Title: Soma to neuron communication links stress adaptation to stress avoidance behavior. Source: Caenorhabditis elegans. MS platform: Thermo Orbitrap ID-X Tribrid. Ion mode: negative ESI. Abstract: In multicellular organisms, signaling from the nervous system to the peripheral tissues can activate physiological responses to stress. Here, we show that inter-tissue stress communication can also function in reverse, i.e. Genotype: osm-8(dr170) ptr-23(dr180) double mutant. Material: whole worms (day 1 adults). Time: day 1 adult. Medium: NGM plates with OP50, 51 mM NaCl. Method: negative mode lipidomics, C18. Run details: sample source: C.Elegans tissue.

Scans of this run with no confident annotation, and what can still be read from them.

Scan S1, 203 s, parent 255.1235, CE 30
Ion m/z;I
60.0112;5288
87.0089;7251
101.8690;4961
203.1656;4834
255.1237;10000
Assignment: Ion formula probably C13H19O5-. The spectrum may be mixed.

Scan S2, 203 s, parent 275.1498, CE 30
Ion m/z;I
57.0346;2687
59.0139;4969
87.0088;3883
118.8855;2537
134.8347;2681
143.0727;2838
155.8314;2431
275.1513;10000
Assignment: Ion formula C13H23O6-; adduct and structure open. A better scan would help confirm this. Estimated probability 0.93. The spectrum may be mixed.
Peak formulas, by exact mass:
  m/z 57.0346 C3H5O-
  m/z 59.0139 C2H3O2-
  m/z 87.0088 C3H3O3-
  m/z 275.1513 C13H23O6- precursor

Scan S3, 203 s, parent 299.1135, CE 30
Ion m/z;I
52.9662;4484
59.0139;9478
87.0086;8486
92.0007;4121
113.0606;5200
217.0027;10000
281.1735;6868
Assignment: Ion formula probably C14H19O7-. A better scan would help confirm this. The spectrum may be mixed.

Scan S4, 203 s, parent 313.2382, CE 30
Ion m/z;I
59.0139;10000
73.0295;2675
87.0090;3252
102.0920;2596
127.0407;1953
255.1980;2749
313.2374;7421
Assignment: Ion formula probably C18H33O4-. Estimated probability 0.61. The spectrum may be mixed.
Peak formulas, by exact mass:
  m/z 59.0139 C2H3O2-
  m/z 73.0295 C3H5O2-
  m/z 87.0090 C3H3O3-
  m/z 127.0407 C6H7O3-
  m/z 313.2374 C18H33O4- precursor

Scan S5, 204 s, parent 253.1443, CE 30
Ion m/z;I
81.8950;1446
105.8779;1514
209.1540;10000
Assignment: Ion C14H21O4-, likely [M-H]- of C14H22O4; structure open. Estimated probability 0.88. The spectrum may be mixed.
Chance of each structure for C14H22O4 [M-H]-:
  0.26 C=C1C(=O)OC(CCCCCCCC)C1C(=O)O
  0.03 4-methyl-2-octyl-5-oxo-2H-furan-3-carboxylic acid, CCCCCCCCC1OC(=O)C(C)=C1C(=O)O
  0.71 something else
Peak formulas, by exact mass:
  m/z 209.1540 C13H21O2-

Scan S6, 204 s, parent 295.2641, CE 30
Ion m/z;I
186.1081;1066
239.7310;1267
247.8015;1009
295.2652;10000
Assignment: Ion formula C19H35O2-; adduct and structure open. A better scan would help confirm this. The spectrum may be mixed.

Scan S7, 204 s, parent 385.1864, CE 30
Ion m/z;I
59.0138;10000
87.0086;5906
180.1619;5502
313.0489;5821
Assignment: Ion formula probably C19H29O8-. Estimated probability 0.64. The spectrum may be mixed.
Peak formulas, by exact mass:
  m/z 59.0138 C2H3O2-
  m/z 87.0086 C3H3O3-

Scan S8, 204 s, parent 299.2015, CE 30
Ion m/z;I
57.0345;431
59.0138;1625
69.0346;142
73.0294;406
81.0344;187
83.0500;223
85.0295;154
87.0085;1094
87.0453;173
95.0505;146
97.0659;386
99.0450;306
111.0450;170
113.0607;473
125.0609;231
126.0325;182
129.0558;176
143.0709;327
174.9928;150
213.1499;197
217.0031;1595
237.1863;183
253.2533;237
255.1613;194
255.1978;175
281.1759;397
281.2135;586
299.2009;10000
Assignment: No confident match or formula. The spectrum may be mixed.

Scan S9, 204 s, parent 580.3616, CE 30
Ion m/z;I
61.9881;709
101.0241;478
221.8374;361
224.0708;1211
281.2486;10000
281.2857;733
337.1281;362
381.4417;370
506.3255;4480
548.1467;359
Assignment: A weak lead: LPC 18:1, C26H52NO7P, [M+CH3COO]-. Estimated probability 0.56.
Peak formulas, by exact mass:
  m/z 101.0241 C4H5O3-
  m/z 224.0708 C14H10NO2-
  m/z 281.2486 C18H33O2-
  m/z 281.2857 C19H37O-
  m/z 506.3255 C25H49NO7P-

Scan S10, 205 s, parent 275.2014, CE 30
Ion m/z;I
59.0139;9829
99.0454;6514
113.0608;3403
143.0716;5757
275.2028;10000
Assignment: Ion C18H27O2-, likely [M-H]- of C18H28O2; structure open. A better scan would help confirm this. Estimated probability 0.72. The spectrum may be mixed.
Peak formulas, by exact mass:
  m/z 59.0139 C2H3O2-
  m/z 99.0454 C5H7O2-
  m/z 113.0608 C6H9O2-
  m/z 275.2028 C18H27O2- precursor

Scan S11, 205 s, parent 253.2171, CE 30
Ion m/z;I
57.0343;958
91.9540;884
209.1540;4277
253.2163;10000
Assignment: Ion C16H29O2-, likely [M-H]- of C16H30O2; structure open. Estimated probability 0.74. The spectrum may be mixed.
Peak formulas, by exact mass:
  m/z 57.0343 C3H5O-
  m/z 209.1540 C13H21O2-
  m/z 253.2163 C16H29O2- precursor

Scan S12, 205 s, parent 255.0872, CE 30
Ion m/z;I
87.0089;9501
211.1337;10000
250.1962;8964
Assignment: Ion formula C12H15O6-; adduct and structure open. A better scan would help confirm this. The spectrum may be mixed.

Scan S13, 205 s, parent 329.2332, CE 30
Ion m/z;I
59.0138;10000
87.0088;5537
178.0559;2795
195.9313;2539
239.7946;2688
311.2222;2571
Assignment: Ion formula probably C18H33O5-. Estimated probability 0.69. The spectrum may be mixed.
Peak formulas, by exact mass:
  m/z 59.0138 C2H3O2-
  m/z 87.0088 C3H3O3-
  m/z 311.2222 C18H31O4-

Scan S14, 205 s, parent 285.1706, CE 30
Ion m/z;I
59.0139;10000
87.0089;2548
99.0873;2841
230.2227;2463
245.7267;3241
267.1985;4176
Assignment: Ion formula probably C15H25O5-. A better scan would help confirm this. The spectrum may be mixed.

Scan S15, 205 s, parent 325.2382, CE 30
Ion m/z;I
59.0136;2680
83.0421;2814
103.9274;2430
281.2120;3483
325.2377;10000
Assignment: Ion formula probably C19H33O4-. Estimated probability 0.85. The spectrum may be mixed.
Peak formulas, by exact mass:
  m/z 59.0136 C2H3O2-
  m/z 281.2120 C17H29O3-
  m/z 325.2377 C19H33O4- precursor
